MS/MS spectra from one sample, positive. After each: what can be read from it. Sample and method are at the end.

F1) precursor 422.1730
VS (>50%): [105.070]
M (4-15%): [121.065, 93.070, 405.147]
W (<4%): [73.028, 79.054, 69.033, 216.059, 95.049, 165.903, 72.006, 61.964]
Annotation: Candidate ion formulas, none certain: C21H29NO6P+ (score 0.77, explains 82%); C26H25NNaO3+ (score 0.14, explains 87%). Under C21H29NO6P+: main product ions: 405.147 C21H26O6P+, 121.065 C8H9O+, 105.070 C8H9+, 93.070 C7H9+. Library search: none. tR 7.1 min.

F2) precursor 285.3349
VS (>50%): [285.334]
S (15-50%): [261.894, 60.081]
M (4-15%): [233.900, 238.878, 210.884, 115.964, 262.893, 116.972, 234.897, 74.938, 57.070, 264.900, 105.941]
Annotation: Fragments with one fitting formula: 60.081 C3H10N+, 57.070 C4H9+. No formula scored well. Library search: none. tR 7.1 min.

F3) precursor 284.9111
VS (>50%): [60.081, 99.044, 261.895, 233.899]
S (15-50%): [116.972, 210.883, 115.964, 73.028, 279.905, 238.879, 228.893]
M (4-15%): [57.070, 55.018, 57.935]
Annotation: Likely inorganic or metal-containing ion. Estimated probability 0.80. tR 7.1 min.

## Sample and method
MS platform: Q Exactive
Sample metadata: run type: blank
Project: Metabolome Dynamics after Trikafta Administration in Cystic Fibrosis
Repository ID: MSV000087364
